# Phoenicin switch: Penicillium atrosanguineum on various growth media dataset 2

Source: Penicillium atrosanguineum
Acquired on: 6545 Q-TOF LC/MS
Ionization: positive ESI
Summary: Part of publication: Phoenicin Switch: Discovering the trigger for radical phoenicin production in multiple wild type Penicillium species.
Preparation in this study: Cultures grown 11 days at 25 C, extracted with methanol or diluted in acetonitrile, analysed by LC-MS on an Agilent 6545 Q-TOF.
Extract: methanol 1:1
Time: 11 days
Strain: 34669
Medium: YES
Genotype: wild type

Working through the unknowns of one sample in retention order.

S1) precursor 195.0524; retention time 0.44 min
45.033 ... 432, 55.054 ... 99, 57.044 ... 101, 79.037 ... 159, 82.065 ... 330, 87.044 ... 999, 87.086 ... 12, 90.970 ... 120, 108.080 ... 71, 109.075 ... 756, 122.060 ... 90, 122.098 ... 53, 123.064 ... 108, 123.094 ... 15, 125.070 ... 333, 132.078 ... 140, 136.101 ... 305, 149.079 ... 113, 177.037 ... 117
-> Likely formula C7H12N2O2 ([M+K]+, ion C7H12KN2O2+). This ion alone may not settle the call.
Fragment ions: 45.033: C2H5O+; 55.054: C4H7+; 57.044: C2H5N2+; 82.065: C5H8N+; 87.044: C4H7O2+; 90.970: C2KN2+; 108.080: C7H10N+; 109.075: C6H9N2+; 122.060: C7H8NO+; 125.070: C6H9N2O+

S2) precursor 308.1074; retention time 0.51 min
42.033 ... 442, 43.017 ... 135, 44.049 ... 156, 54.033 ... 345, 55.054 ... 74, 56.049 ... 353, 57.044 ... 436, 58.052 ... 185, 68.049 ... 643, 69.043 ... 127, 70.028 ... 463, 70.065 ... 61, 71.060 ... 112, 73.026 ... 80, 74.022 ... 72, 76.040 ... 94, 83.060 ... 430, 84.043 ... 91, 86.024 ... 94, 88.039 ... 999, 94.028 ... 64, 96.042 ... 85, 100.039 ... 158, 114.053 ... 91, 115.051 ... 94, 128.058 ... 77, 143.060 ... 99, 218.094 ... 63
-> Likely formula C10H17N3O8 ([M+H]+, ion C10H18N3O8+). Likely class: Carboxylic acids and derivatives.
Candidates for C10H17N3O8 [M+H]+, with the chance of each: Aspergillomarasmine A, NC(CNC(CNC(CC(=O)O)C(=O)O)C(=O)O)C(=O)O, p=44%; NC(CNCC(N)C(C(=O)O)C(=O)O)C(C(=O)O)C(=O)O, p=4%; not listed, p=52%
Fragment ions: 42.033: C2H4N+; 43.017: C2H3O+; 44.049: C2H6N+; 54.033: C3H4N+; 55.054: C4H7+; 56.049: C3H6N+; 57.044: C2H5N2+; 68.049: C4H6N+; 69.043: C3H5N2+; 70.028: C3H4NO+; 70.065: C4H8N+; 71.060: C3H7N2+; 74.022: C2H4NO2+; 76.040: C2H6NO2+; 83.060: C4H7N2+; 84.043: C4H6NO+; 86.024: C3H4NO2+; 88.039: C3H6NO2+; 94.028: C5H4NO+; 96.042: C5H6NO+; 100.039: C4H6NO2+; 114.053: C5H8NO2+; 115.051: C4H7N2O2+; 143.060: C9H7N2+

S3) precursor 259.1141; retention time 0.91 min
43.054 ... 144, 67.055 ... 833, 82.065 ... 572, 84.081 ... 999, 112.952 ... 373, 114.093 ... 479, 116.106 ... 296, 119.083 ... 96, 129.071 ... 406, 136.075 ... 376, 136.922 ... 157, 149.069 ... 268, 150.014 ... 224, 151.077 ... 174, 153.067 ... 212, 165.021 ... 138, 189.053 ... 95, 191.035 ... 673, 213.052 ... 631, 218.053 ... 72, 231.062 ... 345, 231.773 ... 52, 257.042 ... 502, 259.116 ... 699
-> Fragments with one fitting formula: 84.081 C5H10N+, 67.055 C5H7+, 43.054 C3H7+. Possible markers: 84.081 (lysine or pipecolate immonium).

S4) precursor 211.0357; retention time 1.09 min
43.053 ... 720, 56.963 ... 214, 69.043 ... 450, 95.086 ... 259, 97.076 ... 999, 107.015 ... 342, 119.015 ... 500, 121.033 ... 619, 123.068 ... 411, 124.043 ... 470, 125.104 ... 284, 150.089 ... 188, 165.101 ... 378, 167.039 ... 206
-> Ion formula probably C8H12KO4+. This ion alone may not settle the call. Some main peaks are unassigned, so the spectrum may be mixed.

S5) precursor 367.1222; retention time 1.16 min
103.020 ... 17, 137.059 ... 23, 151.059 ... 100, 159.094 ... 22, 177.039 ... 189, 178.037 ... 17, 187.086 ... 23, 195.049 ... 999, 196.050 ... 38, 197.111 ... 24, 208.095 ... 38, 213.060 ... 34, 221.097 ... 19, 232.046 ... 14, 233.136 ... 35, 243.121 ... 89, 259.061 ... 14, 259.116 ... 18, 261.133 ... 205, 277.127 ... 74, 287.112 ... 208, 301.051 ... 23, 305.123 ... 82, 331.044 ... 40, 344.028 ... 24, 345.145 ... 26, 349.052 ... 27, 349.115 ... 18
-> Ranked ion formulas (unconfirmed): C14H23O11+ 0.81; C15H19N4O7+ 0.09; C12H24NaO11+ 0.09. Under C14H23O11+: main product ions: 305.123 C13H21O8+, 287.112 C13H19O7+, 277.127 C12H21O7+, 261.133 C12H21O6+, 243.121 C12H19O5+, 195.049 C6H11O7+, 177.039 C6H9O6+, 151.059 C5H11O5+.

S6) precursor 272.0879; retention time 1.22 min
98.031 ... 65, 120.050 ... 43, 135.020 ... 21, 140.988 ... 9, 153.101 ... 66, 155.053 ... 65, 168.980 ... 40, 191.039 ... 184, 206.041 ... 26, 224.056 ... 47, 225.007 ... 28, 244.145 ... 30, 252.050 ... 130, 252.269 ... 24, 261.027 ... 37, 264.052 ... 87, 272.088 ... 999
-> Ion formula probably C13H15NNaO4+. This ion alone may not settle the call.

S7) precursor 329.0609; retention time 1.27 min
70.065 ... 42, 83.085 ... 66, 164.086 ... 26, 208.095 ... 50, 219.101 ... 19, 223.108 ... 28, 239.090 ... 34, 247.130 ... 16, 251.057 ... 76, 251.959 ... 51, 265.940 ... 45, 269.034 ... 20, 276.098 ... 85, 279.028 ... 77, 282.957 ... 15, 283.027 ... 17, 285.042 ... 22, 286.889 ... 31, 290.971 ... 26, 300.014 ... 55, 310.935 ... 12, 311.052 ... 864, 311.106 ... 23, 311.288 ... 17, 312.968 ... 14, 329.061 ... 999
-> Ion formula probably C17H13O7+. A better scan would help confirm this.
Candidates for C17H12O7 [M+H]+, with the chance of each: Aflatoxin M1, COc1cc2c(c3oc(=O)c4c(c13)CCC4=O)C1(O)C=COC1O2, p=19%; not listed, p=81%
Fragment ions: 311.052: C17H11O6+

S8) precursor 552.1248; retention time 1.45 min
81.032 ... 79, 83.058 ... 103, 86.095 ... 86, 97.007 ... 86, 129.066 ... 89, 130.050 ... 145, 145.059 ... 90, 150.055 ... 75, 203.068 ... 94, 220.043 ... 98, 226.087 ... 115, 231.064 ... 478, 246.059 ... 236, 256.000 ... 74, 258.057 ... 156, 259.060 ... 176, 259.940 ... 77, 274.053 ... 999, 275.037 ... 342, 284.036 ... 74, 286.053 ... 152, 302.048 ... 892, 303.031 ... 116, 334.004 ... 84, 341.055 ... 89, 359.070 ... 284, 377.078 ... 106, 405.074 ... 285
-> Fragments with one fitting formula: 145.059 C5H9N2O3+, 86.095 C5H12N+.

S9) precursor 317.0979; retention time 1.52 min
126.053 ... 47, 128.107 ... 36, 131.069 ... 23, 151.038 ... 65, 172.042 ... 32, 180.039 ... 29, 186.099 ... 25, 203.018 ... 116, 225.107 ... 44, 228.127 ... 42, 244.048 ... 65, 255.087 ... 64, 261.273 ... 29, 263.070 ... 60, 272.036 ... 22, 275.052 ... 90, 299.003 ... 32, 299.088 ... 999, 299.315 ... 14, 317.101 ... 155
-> Likely formula C15H18O6 ([M+Na]+, ion C15H18NaO6+). This ion alone may not settle the call.
Fragment ions: 151.038: C8H7O3+; 255.087: C12H15O6+; 275.052: C12H12NaO6+; 299.088: C15H16NaO5+; 317.101: C15H18NaO6+ (precursor)

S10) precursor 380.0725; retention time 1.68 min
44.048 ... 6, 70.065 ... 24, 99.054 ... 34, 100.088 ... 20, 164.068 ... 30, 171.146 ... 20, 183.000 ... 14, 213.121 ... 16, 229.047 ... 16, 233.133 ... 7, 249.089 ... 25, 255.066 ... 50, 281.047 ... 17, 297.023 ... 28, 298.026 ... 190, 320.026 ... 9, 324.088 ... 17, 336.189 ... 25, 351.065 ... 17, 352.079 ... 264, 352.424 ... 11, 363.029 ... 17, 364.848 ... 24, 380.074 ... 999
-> Likely formula C18H15NO7 ([M+Na]+, ion C18H15NNaO7+). This ion alone may not settle the call.
Fragment ions: 70.065: C4H8N+; 255.066: C15H11O4+; 352.079: C17H15NNaO6+; 380.074: C18H15NNaO7+ (precursor)

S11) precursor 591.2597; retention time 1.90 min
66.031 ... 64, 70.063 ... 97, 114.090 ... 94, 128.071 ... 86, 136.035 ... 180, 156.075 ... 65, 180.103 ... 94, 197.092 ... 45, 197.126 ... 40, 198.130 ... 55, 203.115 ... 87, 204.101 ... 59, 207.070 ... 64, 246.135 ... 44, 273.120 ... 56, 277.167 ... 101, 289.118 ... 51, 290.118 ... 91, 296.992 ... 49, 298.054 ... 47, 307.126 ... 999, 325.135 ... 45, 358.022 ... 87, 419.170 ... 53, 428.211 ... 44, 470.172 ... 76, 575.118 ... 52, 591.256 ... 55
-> Ranked ion formulas (unconfirmed): C30H40N4NaO5S+ 0.18.

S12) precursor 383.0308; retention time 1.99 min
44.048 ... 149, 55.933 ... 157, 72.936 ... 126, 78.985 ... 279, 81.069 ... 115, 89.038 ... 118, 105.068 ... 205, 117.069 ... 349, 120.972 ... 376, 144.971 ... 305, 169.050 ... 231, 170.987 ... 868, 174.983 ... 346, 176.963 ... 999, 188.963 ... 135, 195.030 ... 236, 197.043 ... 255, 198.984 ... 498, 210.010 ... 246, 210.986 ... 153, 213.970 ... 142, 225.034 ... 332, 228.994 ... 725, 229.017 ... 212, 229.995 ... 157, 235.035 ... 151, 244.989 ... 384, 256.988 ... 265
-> Fragments with one fitting formula: 44.048 C2H6N+. Ranked ion formulas (unconfirmed): C11H16N2O9PS+ 0.19.

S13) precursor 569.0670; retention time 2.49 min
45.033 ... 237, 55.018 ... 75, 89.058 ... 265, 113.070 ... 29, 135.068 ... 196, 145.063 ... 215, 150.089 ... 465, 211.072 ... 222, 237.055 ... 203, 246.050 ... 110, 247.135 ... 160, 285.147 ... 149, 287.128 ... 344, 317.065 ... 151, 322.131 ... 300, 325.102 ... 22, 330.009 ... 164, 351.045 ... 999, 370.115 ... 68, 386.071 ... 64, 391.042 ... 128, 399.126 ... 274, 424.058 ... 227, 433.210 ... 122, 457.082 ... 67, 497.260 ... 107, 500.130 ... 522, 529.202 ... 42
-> Ion formula C28H18NaO12+; adduct and structure open. This ion alone may not settle the call.

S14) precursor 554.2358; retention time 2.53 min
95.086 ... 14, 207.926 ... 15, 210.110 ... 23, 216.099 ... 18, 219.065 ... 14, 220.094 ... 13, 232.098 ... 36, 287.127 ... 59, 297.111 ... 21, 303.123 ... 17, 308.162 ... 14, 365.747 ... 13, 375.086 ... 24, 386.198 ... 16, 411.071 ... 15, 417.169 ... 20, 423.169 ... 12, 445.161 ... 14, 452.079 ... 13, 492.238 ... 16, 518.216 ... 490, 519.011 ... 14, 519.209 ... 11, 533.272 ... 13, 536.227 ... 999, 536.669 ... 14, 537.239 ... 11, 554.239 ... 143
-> Neutral losses: H2O to 536.227, 2 H2O to 518.216. Ranked ion formulas (unconfirmed): C28H37NNaO9+ 0.51; C30H36NO9+ 0.46. If right, neutral C28H37NO9, [M+Na]+.
